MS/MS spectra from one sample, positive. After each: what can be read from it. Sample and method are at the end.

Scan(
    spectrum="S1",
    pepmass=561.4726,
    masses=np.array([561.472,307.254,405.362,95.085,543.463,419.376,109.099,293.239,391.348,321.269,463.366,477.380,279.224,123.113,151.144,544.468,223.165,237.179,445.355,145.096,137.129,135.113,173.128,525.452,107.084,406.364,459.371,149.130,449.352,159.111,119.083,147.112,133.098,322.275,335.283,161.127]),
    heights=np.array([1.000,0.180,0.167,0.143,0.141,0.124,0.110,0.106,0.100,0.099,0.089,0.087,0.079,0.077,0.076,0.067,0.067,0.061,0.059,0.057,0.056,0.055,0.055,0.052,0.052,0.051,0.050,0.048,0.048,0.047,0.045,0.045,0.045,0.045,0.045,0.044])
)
Losses from the precursor: H2O to 543.463, 2 H2O to 525.452. Small ions: 145.096 C6H13N2O2+. No confident formula. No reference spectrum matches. Observed at 8.0 min.

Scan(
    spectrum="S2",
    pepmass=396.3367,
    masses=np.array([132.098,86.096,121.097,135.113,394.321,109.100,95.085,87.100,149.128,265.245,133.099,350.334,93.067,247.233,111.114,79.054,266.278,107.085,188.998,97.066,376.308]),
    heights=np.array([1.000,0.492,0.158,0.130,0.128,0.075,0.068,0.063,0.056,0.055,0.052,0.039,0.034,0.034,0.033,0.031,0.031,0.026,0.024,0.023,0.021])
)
Small ions: 149.128 C6H17N2O2+, 135.113 C5H15N2O2+, 95.085 C7H11+, 86.096 C5H12N+. No confident formula. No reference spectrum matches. Observed at 8.3 min.

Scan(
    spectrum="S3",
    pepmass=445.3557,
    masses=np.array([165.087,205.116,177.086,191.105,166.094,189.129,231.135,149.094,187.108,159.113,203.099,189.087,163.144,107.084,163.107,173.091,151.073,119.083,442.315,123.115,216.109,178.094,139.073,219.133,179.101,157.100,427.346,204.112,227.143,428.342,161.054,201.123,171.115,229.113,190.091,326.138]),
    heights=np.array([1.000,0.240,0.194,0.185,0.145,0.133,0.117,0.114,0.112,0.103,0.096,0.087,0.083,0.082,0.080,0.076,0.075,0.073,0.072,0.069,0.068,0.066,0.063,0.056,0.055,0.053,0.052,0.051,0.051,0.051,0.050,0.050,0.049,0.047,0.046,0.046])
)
Small ions: 163.144 C7H19N2O2+, 163.107 C6H15N2O3+. No confident formula. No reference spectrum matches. Observed at 8.2 min.

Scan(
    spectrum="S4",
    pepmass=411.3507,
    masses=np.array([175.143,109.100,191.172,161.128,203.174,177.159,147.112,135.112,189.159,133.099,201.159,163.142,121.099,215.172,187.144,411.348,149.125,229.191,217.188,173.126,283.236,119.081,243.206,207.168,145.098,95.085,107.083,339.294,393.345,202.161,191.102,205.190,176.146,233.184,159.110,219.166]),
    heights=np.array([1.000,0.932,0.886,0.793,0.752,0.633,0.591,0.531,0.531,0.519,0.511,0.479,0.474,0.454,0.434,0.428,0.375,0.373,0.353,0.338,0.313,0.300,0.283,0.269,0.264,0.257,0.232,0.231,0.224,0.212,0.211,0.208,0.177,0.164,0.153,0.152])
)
Small ions: 135.112 C5H15N2O2+, 119.081 C4H11N2O2+, 95.085 C7H11+. No confident formula. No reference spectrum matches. Observed at 8.1 min.

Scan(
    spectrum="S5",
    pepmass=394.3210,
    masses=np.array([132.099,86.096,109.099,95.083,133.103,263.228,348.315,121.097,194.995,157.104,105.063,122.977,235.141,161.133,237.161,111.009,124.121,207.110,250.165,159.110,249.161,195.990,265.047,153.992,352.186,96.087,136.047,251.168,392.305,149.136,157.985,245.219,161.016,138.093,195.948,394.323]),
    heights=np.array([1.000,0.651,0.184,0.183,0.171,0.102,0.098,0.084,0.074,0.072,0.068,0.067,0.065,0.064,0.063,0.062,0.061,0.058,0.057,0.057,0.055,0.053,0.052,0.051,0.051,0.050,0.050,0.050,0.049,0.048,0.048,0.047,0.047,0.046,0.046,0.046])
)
Small ions: 161.133 C12H17+, 86.096 C5H12N+. No confident formula. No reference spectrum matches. Observed at 8.0 min.

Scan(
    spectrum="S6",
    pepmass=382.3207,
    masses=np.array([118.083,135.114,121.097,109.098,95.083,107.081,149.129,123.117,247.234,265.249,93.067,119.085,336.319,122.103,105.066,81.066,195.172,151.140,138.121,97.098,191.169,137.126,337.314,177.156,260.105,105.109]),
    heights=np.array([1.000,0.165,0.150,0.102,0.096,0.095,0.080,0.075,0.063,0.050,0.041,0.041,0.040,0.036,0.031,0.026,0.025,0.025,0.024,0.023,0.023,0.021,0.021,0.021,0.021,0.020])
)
Small ions: 149.129 C6H17N2O2+, 123.117 C9H15+, 107.081 C3H11N2O2+. No confident formula. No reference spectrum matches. Observed at 8.1 min.

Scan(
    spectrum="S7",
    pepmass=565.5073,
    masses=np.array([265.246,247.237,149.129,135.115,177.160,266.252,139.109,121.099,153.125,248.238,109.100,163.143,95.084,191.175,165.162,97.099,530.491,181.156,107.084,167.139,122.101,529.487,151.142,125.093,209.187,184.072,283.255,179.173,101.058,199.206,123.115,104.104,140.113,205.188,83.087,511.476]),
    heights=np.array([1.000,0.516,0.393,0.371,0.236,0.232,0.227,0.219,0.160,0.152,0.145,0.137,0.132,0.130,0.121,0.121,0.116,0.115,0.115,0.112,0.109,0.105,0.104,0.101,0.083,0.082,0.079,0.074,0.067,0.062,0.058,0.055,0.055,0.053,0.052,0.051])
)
Losses from the precursor: 2 H2O to 529.487. Small ions: 83.087 C6H11+. No confident formula. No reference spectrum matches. Observed at 8.4 min.

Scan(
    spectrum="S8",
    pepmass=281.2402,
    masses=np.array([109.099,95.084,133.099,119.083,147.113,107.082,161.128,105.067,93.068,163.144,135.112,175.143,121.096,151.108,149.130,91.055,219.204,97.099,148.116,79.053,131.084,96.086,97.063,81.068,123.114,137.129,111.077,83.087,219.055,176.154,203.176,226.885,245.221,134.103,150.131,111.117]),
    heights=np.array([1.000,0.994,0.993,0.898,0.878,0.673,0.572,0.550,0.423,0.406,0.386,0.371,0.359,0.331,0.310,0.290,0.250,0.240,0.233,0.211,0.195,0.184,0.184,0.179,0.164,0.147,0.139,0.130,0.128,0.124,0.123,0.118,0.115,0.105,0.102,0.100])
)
No confident formula. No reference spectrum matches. Observed at 7.9 min.

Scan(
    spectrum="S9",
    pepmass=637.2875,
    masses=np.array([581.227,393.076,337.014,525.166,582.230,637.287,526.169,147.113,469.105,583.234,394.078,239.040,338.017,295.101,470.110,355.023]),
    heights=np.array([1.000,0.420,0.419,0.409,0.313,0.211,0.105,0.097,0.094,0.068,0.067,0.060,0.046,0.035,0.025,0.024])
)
Losses from the precursor: C4H8 to 581.227. Small ions: 147.113 C6H15N2O2+. No confident formula. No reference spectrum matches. Observed at 8.1 min.

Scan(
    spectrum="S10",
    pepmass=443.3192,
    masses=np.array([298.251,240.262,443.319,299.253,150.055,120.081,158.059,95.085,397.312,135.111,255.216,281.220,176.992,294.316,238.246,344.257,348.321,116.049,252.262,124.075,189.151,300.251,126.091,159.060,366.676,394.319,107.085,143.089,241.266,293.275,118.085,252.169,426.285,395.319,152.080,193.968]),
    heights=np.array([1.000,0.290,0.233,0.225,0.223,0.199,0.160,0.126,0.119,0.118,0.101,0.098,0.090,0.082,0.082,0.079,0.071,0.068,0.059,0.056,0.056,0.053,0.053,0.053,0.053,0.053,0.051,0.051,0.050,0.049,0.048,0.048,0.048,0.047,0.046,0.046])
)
Losses from the precursor: CH2O2 to 397.312. Small ions: 120.081 C8H10N+, 116.049 C8H6N+, 107.085 C8H11+, 95.085 C7H11+. No confident formula. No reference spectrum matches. Observed at 8.6 min.

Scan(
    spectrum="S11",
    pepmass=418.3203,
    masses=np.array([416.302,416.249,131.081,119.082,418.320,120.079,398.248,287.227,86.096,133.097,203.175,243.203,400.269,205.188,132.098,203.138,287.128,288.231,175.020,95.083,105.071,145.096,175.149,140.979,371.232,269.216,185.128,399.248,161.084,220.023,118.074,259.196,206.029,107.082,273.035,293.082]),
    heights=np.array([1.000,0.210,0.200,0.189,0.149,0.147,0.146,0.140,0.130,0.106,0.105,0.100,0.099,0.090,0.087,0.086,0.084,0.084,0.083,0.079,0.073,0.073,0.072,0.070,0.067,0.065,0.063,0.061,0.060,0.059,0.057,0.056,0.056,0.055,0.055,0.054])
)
Small ions: 133.097 C5H13N2O2+, 131.081 C5H11N2O2+, 86.096 C5H12N+. No confident formula. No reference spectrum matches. Observed at 8.0 min.

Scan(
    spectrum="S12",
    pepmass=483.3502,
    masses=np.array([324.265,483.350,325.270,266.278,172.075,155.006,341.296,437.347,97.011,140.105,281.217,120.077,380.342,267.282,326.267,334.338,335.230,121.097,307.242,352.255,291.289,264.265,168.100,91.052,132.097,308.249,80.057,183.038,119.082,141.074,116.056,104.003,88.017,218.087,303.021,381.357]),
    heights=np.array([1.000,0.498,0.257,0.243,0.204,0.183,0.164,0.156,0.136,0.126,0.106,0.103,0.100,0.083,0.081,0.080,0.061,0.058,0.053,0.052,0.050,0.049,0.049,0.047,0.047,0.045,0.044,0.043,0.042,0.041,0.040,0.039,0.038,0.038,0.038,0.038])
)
Losses from the precursor: CH2O2 to 437.347. Small ions: 121.097 C4H13N2O2+. No confident formula. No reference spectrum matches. Observed at 8.7 min.

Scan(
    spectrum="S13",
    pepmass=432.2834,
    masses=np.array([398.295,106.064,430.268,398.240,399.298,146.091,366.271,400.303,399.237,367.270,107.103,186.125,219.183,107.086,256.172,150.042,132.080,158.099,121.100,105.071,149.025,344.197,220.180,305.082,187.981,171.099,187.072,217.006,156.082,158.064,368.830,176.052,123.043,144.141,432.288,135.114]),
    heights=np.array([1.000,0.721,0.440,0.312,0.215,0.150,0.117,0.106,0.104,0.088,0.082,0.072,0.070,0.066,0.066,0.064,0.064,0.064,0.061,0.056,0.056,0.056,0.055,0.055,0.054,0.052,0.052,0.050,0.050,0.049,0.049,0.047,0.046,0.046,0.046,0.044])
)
Losses from the precursor: H2S to 398.295. Small ions: 107.086 C8H11+, 105.071 C8H9+. No confident formula. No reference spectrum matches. Observed at 8.9 min.

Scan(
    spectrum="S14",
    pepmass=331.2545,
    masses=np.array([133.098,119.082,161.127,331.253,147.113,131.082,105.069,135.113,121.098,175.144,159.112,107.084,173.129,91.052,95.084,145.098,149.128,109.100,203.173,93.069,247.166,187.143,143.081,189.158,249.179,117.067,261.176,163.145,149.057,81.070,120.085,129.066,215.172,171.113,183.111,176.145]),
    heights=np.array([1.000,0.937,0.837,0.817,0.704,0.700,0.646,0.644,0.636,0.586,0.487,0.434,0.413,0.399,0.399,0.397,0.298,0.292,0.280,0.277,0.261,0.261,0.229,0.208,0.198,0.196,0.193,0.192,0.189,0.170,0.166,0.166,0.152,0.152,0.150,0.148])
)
Small ions: 149.128 C6H17N2O2+, 135.113 C5H15N2O2+, 129.066 C5H9N2O2+, 81.070 C6H9+. No confident formula. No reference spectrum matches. Observed at 8.0 min.

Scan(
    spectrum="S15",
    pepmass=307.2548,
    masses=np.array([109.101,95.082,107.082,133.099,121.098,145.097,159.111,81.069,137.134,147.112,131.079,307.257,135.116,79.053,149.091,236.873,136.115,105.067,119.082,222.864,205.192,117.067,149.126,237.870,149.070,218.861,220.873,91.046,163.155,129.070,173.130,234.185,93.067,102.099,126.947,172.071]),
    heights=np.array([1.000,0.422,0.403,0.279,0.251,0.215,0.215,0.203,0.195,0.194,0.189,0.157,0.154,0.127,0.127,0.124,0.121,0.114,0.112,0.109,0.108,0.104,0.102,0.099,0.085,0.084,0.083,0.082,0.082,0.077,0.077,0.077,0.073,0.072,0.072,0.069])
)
Small ions: 81.069 C6H9+. No confident formula. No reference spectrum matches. Observed at 8.1 min.

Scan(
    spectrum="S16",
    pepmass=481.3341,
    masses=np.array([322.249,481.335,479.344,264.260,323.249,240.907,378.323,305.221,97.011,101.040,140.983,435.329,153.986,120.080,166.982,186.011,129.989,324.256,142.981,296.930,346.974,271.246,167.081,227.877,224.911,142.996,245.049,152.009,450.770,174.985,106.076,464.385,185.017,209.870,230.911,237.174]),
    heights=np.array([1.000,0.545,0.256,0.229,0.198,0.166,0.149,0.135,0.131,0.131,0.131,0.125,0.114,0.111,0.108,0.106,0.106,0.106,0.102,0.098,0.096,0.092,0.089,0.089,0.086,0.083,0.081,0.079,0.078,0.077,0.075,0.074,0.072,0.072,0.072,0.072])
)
Losses from the precursor: CH2O2 to 435.329. No confident formula. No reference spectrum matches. Observed at 8.4 min.

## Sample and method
Organism or sample type: Mus musculus
Acquired on: impact
Run details: extract: methanol-water (1:1); health: healthy; material: caecum tissue; method: C18 RP-UHPLC, Bruker Maxis Impact, positive ESI
Title: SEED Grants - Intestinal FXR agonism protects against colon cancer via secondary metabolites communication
